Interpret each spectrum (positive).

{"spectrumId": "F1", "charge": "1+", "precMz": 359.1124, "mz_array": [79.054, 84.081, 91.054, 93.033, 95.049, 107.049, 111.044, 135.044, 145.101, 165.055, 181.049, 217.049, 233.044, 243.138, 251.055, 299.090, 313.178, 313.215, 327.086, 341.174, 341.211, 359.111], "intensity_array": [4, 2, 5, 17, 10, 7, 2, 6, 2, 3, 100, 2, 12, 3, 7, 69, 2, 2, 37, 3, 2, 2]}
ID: By mass alone: 107.049 C7H7O+, 95.049 C6H7O+, 93.033 C6H5O+. No formula scored well. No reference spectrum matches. Eluted at 8.1 min.

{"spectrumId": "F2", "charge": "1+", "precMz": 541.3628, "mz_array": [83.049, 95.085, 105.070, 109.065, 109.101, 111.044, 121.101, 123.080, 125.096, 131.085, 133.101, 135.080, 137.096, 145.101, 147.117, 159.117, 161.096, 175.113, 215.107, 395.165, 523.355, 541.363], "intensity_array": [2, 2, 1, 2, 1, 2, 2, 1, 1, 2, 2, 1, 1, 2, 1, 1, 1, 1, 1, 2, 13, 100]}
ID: By mass alone: 159.117 C12H15+, 147.117 C11H15+, 137.096 C9H13O+, 131.085 C10H11+, 125.096 C8H13O+, 123.080 C8H11O+, 111.044 C6H7O2+, 109.101 C8H13+, 109.065 C7H9O+, 105.070 C8H9+, 95.085 C7H11+, 83.049 C5H7O+. No formula scored well. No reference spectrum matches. Eluted at 8.2 min.

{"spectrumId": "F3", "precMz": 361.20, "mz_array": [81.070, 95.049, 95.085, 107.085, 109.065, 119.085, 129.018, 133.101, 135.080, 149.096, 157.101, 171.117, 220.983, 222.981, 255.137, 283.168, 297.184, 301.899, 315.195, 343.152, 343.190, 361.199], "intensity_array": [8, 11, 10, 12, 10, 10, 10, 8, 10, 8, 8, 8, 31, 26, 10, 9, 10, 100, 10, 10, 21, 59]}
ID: By mass alone: 171.117 C13H15+, 157.101 C12H13+, 149.096 C10H13O+, 129.018 C5H5O4+, 119.085 C9H11+, 109.065 C7H9O+, 107.085 C8H11+, 95.085 C7H11+, 95.049 C6H7O+, 81.070 C6H9+. No formula scored well. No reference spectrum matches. Eluted at 8.2 min.

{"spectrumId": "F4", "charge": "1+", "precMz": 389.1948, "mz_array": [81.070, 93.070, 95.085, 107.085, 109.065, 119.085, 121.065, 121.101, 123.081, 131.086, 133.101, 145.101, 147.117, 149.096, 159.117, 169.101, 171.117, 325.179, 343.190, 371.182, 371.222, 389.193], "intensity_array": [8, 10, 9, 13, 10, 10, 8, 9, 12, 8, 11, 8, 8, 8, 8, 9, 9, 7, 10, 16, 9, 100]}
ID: By mass alone: 171.117 C13H15+, 169.101 C13H13+, 149.096 C10H13O+, 147.117 C11H15+, 131.086 C10H11+, 123.081 C8H11O+, 121.065 C8H9O+, 119.085 C9H11+, 109.065 C7H9O+, 107.085 C8H11+, 95.085 C7H11+, 93.070 C7H9+, 81.070 C6H9+. No formula scored well. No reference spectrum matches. Eluted at 8.3 min.

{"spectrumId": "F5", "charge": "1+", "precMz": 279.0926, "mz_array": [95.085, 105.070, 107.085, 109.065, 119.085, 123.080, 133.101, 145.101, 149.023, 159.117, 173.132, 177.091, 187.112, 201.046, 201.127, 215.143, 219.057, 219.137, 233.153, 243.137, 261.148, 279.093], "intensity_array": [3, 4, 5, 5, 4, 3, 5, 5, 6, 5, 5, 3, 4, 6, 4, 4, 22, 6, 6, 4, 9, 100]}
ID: No formula scored well. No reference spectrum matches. Eluted at 8.3 min.

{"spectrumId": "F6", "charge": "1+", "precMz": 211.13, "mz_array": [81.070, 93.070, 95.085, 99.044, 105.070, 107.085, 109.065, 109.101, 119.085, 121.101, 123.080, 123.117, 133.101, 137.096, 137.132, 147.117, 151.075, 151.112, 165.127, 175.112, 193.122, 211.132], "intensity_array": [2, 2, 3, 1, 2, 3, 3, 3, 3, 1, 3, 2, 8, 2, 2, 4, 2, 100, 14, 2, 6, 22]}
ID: No formula scored well. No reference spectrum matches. Eluted at 8.7 min.

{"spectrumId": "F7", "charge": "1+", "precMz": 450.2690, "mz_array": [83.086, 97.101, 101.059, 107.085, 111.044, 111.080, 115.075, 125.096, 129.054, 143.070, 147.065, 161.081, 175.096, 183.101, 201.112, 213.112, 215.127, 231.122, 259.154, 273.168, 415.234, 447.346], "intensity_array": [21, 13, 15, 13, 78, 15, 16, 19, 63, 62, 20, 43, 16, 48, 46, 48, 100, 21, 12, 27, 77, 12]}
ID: By mass alone: 161.081 C7H13O4+, 147.065 C6H11O4+, 143.070 C7H11O3+, 129.054 C6H9O3+, 125.096 C8H13O+, 115.075 C6H11O2+, 111.080 C7H11O+, 111.044 C6H7O2+, 107.085 C8H11+, 101.059 C5H9O2+, 97.101 C7H13+, 83.086 C6H11+. No formula scored well. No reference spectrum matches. Eluted at 8.8 min.

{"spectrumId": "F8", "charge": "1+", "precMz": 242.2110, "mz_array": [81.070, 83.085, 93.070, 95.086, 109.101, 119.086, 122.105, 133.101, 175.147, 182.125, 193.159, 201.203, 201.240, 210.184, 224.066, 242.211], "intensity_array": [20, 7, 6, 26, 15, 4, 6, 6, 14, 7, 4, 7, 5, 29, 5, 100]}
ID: By mass alone: 109.101 C8H13+, 95.086 C7H11+, 83.085 C6H11+, 81.070 C6H9+. No formula scored well. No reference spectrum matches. Eluted at 9.3 min.

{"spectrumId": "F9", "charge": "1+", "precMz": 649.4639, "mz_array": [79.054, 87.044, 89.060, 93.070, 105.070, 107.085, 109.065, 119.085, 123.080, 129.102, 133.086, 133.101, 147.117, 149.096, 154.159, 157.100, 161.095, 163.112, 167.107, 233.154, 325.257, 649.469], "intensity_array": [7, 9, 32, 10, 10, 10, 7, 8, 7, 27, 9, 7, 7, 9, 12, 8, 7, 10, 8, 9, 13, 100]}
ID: By mass alone: 167.107 C10H15O2+, 163.112 C11H15O+, 154.159 C10H20N+, 129.102 C6H13N2O+, 123.080 C8H11O+, 119.085 C9H11+, 109.065 C7H9O+, 107.085 C8H11+, 105.070 C8H9+, 93.070 C7H9+, 89.060 C4H9O2+, 87.044 C4H7O2+, 79.054 C6H7+. No formula scored well. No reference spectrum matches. Eluted at 9.5 min.

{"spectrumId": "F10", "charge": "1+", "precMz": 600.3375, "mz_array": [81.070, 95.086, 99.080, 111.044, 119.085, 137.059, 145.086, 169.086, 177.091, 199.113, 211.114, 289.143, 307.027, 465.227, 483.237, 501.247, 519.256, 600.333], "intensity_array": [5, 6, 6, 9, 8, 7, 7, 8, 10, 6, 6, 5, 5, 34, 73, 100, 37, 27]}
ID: By mass alone: 119.085 C9H11+, 111.044 C6H7O2+, 95.086 C7H11+. No formula scored well. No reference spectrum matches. Eluted at 9.6 min.

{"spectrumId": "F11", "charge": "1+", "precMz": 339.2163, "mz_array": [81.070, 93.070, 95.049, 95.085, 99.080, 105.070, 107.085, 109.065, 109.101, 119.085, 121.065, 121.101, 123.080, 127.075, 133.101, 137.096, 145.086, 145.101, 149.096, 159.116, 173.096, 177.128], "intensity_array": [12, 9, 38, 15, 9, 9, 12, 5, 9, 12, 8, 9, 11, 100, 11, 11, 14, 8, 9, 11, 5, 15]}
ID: By mass alone: 159.116 C12H15+, 149.096 C10H13O+, 137.096 C9H13O+, 127.075 C7H11O2+, 123.080 C8H11O+, 121.065 C8H9O+, 119.085 C9H11+, 109.101 C8H13+, 107.085 C8H11+, 105.070 C8H9+, 99.080 C6H11O+, 95.085 C7H11+, 95.049 C6H7O+, 93.070 C7H9+, 81.070 C6H9+. No formula scored well. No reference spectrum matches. Eluted at 9.7 min.

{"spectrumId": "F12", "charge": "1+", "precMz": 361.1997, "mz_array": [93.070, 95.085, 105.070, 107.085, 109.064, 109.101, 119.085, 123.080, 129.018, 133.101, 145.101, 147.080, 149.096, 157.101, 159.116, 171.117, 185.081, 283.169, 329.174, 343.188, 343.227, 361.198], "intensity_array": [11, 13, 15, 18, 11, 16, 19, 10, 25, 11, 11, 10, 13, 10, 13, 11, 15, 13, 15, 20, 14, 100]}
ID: By mass alone: 171.117 C13H15+, 159.116 C12H15+, 157.101 C12H13+, 149.096 C10H13O+, 147.080 C10H11O+, 129.018 C5H5O4+, 123.080 C8H11O+, 119.085 C9H11+, 109.101 C8H13+, 109.064 C7H9O+, 107.085 C8H11+, 105.070 C8H9+, 95.085 C7H11+, 93.070 C7H9+. No formula scored well. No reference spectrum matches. Eluted at 9.7 min.

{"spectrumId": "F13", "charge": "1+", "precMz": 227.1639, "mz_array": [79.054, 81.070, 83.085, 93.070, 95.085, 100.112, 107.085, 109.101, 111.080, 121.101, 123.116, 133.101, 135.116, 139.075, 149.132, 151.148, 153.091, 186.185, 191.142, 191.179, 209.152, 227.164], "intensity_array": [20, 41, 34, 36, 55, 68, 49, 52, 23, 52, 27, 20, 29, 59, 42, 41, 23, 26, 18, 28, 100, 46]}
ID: By mass alone: 153.091 C9H13O2+, 151.148 C11H19+, 149.132 C11H17+, 139.075 C8H11O2+, 135.116 C10H15+, 123.116 C9H15+, 111.080 C7H11O+, 109.101 C8H13+, 107.085 C8H11+, 95.085 C7H11+, 93.070 C7H9+, 83.085 C6H11+, 81.070 C6H9+, 79.054 C6H7+. No formula scored well. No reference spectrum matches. Eluted at 9.7 min.

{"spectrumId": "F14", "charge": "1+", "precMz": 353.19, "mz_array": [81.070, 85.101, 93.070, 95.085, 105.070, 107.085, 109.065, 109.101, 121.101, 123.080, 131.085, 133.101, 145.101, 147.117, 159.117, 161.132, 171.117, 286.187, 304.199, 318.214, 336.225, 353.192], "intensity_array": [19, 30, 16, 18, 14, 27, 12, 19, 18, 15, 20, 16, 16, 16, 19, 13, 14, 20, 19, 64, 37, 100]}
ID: By mass alone: 171.117 C13H15+, 161.132 C12H17+, 159.117 C12H15+, 147.117 C11H15+, 131.085 C10H11+, 123.080 C8H11O+, 109.101 C8H13+, 109.065 C7H9O+, 107.085 C8H11+, 105.070 C8H9+, 95.085 C7H11+, 93.070 C7H9+, 85.101 C6H13+, 81.070 C6H9+. No formula scored well. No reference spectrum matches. Eluted at 9.8 min.

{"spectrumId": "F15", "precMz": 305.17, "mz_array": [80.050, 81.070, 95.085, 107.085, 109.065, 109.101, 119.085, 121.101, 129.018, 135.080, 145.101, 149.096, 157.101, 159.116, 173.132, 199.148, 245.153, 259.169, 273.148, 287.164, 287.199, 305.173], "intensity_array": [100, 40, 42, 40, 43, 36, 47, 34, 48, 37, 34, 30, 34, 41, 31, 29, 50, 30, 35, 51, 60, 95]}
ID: By mass alone: 129.018 C5H5O4+, 119.085 C9H11+, 109.101 C8H13+, 109.065 C7H9O+, 107.085 C8H11+, 95.085 C7H11+, 81.070 C6H9+, 80.050 C5H6N+. No formula scored well. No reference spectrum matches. Eluted at 9.8 min.

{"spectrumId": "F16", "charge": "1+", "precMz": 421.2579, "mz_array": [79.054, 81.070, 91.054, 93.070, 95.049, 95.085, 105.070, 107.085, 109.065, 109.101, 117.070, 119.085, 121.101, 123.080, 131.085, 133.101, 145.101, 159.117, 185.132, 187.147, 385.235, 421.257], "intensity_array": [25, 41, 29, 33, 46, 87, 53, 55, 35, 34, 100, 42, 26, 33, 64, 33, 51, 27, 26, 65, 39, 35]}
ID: By mass alone: 159.117 C12H15+, 131.085 C10H11+, 123.080 C8H11O+, 119.085 C9H11+, 117.070 C9H9+, 109.101 C8H13+, 109.065 C7H9O+, 107.085 C8H11+, 105.070 C8H9+, 95.085 C7H11+, 95.049 C6H7O+, 93.070 C7H9+, 91.054 C7H7+, 81.070 C6H9+, 79.054 C6H7+. No formula scored well. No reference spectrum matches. Eluted at 9.8 min.

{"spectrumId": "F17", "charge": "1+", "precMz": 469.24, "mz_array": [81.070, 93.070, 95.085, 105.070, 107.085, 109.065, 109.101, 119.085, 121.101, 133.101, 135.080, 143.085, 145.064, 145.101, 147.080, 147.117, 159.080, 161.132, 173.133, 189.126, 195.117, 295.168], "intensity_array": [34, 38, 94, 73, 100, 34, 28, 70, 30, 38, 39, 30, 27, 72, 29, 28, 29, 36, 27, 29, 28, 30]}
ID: By mass alone: 161.132 C12H17+, 147.117 C11H15+, 119.085 C9H11+, 109.101 C8H13+, 109.065 C7H9O+, 107.085 C8H11+, 105.070 C8H9+, 95.085 C7H11+, 93.070 C7H9+, 81.070 C6H9+. No formula scored well. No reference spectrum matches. Eluted at 9.8 min.

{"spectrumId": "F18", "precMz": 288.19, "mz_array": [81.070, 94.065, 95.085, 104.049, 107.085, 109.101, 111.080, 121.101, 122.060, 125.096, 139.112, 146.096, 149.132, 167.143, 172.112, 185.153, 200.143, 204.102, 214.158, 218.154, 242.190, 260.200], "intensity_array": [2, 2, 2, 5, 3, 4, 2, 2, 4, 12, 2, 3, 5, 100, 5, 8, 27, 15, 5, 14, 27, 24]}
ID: By mass alone: 125.096 C8H13O+. No formula scored well. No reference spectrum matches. Eluted at 9.9 min.

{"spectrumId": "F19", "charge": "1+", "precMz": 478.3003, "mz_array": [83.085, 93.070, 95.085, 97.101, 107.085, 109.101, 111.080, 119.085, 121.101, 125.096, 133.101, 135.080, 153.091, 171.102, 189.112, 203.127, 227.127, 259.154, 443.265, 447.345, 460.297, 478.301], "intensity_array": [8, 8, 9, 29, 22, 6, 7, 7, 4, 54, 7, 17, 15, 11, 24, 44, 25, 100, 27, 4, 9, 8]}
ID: By mass alone: 171.102 C9H15O3+, 125.096 C8H13O+, 119.085 C9H11+, 111.080 C7H11O+, 109.101 C8H13+, 107.085 C8H11+, 97.101 C7H13+, 95.085 C7H11+, 93.070 C7H9+, 83.085 C6H11+. No formula scored well. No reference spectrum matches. Eluted at 10.0 min.

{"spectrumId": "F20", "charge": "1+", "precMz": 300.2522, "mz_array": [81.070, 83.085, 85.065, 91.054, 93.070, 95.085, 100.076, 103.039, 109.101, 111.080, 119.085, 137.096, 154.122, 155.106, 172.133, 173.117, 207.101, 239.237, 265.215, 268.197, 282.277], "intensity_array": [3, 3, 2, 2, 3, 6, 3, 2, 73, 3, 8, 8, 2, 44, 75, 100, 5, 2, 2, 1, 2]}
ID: By mass alone: 173.117 C9H17O3+, 172.133 C9H18NO2+, 155.106 C9H15O2+, 109.101 C8H13+, 95.085 C7H11+. No formula scored well. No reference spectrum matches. Eluted at 10.1 min.

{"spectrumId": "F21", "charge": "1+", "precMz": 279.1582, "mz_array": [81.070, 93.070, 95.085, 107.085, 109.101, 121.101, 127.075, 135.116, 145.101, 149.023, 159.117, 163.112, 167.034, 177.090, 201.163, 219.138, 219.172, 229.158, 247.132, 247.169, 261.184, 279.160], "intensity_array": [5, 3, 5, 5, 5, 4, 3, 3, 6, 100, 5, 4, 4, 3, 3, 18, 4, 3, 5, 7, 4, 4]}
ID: By mass alone: 109.101 C8H13+, 107.085 C8H11+. No formula scored well. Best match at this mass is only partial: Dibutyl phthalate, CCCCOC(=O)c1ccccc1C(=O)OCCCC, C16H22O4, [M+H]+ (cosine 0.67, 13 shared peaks). Eluted at 10.1 min.

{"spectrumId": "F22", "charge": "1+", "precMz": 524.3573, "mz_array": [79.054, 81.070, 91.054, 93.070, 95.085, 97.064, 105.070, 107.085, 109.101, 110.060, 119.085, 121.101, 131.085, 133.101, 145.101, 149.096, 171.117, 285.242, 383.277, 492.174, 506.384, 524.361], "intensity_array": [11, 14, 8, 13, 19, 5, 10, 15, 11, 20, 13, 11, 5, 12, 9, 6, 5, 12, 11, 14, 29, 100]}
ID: By mass alone: 171.117 C13H15+, 149.096 C10H13O+, 131.085 C10H11+, 119.085 C9H11+, 110.060 C6H8NO+, 109.101 C8H13+, 107.085 C8H11+, 105.070 C8H9+, 97.064 C6H9O+, 95.085 C7H11+, 93.070 C7H9+, 91.054 C7H7+, 81.070 C6H9+, 79.054 C6H7+. No formula scored well. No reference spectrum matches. Eluted at 10.1 min.
